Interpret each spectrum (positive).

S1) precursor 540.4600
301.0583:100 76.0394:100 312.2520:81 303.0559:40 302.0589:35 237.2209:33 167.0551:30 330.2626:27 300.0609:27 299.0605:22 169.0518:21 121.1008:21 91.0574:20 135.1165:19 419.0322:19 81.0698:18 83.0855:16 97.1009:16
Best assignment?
Ion C32H62NO5+, likely [M+H]+ of C32H61NO5; structure open. Likely class: Carboxylic acids and derivatives. Estimated probability 0.98. RT = 12.0 min.
Annotated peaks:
  76.0394 = C2H6NO2+
  81.0698 = C6H9+
  83.0855 = C6H11+
  97.1009 = C7H13+
  135.1165 = C10H15+
  237.2209 = C16H29O+
  312.2520 = C18H34NO3+
  330.2626 = C18H36NO4+
Ranked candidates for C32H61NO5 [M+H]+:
  CC(C)CCCCCCCCCCC(=O)OC(CCCCCCCCCCC(C)C)CC(=O)NCC(=O)O: 0.09
  CCCCCCCCCCCCCC(=O)OC(CCCCCCCCCCCCC)CC(=O)NCC(=O)O (in silico): 0.07
  other: 0.84

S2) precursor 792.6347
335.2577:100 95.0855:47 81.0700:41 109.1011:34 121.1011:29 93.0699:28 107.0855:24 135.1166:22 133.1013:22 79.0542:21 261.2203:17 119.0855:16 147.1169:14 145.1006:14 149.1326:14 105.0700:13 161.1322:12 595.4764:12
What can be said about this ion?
Ion formula probably C47H86NO8+. Estimated probability 0.51. RT = 12.2 min.
Annotated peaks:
  79.0542 = C6H7+
  81.0700 = C6H9+
  93.0699 = C7H9+
  95.0855 = C7H11+
  105.0700 = C8H9+
  107.0855 = C8H11+
  109.1011 = C8H13+
  119.0855 = C9H11+
  135.1166 = C10H15+
  147.1169 = C11H15+
  149.1326 = C11H17+
  161.1322 = C12H17+
  261.2203 = C18H29O+
  335.2577 = C21H35O3+

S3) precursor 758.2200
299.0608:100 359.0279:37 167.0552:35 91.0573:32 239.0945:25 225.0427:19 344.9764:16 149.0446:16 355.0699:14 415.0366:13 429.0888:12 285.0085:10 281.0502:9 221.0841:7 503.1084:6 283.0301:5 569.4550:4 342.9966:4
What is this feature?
Likely siloxane background ion. Estimated probability 0.95. RT = 12.4 min

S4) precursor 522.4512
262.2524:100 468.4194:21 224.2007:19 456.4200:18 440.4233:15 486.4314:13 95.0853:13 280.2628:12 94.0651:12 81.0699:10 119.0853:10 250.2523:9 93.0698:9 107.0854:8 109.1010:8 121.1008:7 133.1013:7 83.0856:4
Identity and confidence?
Ion C32H60NO4+, likely [M+H]+ of C32H59NO4; structure open. Estimated probability 0.97. RT = 12.4 min.
Annotated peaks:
  81.0699 = C6H9+
  93.0698 = C7H9+
  94.0651 = C6H8N+
  95.0853 = C7H11+
  107.0854 = C8H11+
  109.1010 = C8H13+
  119.0853 = C9H11+
  224.2007 = C14H26NO+
  250.2523 = C17H32N+
  262.2524 = C18H32N+
  280.2628 = C18H34NO+
  440.4233 = C31H54N+
  456.4200 = C31H54NO+
  468.4194 = C32H54NO+

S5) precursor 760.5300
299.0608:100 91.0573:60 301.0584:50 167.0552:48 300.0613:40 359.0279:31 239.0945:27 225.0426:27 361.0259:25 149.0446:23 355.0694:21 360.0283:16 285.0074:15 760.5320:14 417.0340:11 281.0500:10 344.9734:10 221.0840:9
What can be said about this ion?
Small ions: 149.0446 C5H9O5+. RT = 12.6 min

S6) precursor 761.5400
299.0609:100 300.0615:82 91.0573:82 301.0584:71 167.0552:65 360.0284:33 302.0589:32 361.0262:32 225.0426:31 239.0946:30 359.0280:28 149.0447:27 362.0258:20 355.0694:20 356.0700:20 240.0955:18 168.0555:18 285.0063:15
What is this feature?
Small ions: 168.0555 C10H6N3+, 149.0447 C5H9O5+. RT = 12.7 min

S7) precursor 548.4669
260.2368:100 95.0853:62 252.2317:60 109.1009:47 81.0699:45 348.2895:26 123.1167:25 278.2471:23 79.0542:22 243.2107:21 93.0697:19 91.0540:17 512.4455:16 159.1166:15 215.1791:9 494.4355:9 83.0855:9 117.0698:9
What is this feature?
Tentatively the lipid Cer 34:4;O3 (C34H61NO4, [M+H]+). Estimated probability 0.82. RT = 12.7 min.
Annotated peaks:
  79.0542 = C6H7+
  81.0699 = C6H9+
  83.0855 = C6H11+
  91.0540 = C7H7+
  93.0697 = C7H9+
  95.0853 = C7H11+
  109.1009 = C8H13+
  117.0698 = C9H9+
  123.1167 = C9H15+
  215.1791 = C16H23+
  243.2107 = C18H27+
  252.2317 = C16H30NO+
  260.2368 = C18H30N+
  278.2471 = C18H32NO+
  348.2895 = C22H38NO2+
  494.4355 = C34H56NO+
  512.4455 = C34H58NO2+

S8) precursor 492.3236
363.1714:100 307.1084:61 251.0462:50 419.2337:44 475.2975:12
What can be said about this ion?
Tentatively bis(2,4-ditert-butylphenyl) hydrogen phosphate, CC(C)(C)c1ccc(OP(=O)(O)Oc2ccc(C(C)(C)C)cc2C(C)(C)C)c(C(C)(C)C)c1 (C28H43O4P, [M+NH4]+). Likely class: Organic phosphoric acids and derivatives. Estimated probability 0.64. RT = 12.9 min.
Annotated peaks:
  251.0462 = C12H12O4P+
  307.1084 = C16H20O4P+
  363.1714 = C20H28O4P+
  419.2337 = C24H36O4P+
  475.2975 = C28H44O4P+
Ranked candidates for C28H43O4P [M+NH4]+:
  bis(2,4-ditert-butylphenyl) hydrogen phosphate, CC(C)(C)c1ccc(OP(=O)(O)Oc2ccc(C(C)(C)C)cc2C(C)(C)C)c(C(C)(C)C)c1: 0.64
  bis(2,6-ditert-butylphenyl) hydrogen phosphate, CC(C)(C)c1cccc(C(C)(C)C)c1OP(=O)(O)Oc1c(C(C)(C)C)cccc1C(C)(C)C: 0.04
  bis(3,5-ditert-butylphenyl) hydrogen phosphate, CC(C)(C)c1cc(OP(=O)(O)Oc2cc(C(C)(C)C)cc(C(C)(C)C)c2)cc(C(C)(C)C)c1: 0.03
  other: 0.29

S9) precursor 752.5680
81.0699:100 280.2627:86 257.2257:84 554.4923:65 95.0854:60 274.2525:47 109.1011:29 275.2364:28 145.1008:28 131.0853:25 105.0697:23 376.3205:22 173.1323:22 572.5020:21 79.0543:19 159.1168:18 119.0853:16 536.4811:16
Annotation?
Tentatively the lipid HexCer 37:4;O3 (C43H77NO9, [M+H]+). A better scan would help confirm this. Estimated probability 0.66. RT = 13.0 min.
Annotated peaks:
  79.0543 = C6H7+
  81.0699 = C6H9+
  95.0854 = C7H11+
  105.0697 = C8H9+
  109.1011 = C8H13+
  119.0853 = C9H11+
  131.0853 = C10H11+
  173.1323 = C13H17+
  257.2257 = C19H29+
  274.2525 = C19H32N+
  275.2364 = C19H31O+
  280.2627 = C18H34NO+
  376.3205 = C24H42NO2+
  554.4923 = C37H64NO2+
  572.5020 = C37H66NO3+

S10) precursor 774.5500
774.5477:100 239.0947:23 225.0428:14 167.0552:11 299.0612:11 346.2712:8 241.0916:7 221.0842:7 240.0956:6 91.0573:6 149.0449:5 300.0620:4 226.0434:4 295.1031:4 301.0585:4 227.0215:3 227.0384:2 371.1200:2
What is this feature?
Ion formula probably C43H77NNaO9+. Another ion of the same compound would help confirm this. RT = 13.0 min

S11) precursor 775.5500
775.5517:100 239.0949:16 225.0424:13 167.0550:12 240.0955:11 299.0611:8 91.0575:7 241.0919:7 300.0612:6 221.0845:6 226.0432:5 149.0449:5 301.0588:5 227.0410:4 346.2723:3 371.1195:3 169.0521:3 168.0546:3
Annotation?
No confident match or formula. RT = 13.0 min

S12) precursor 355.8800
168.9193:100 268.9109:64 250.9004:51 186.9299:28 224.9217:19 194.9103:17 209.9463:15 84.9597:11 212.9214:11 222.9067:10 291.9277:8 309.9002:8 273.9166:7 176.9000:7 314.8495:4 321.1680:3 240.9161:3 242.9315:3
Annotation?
Likely inorganic or metal-containing ion. Estimated probability 0.80. RT = 13.1 min

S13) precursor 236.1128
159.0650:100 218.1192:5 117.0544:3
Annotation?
[M+NH4]+ of C9H14O6, probably triacetin, CC(=O)OCC(COC(C)=O)OC(C)=O. Estimated probability 0.80. RT = 13.2 min.
Annotated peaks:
  159.0650 = C7H11O4+
Ranked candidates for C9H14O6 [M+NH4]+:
  triacetin, CC(=O)OCC(COC(C)=O)OC(C)=O: 0.80
  1,1-diacetyloxypropan-2-yl acetate, CC(=O)OC(C)C(OC(C)=O)OC(C)=O: 0.04
  other: 0.16

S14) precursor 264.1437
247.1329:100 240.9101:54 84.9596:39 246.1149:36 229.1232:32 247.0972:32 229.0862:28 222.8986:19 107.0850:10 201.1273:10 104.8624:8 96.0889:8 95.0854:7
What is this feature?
Small ions: 95.0854 C7H11+. RT = 13.6 min
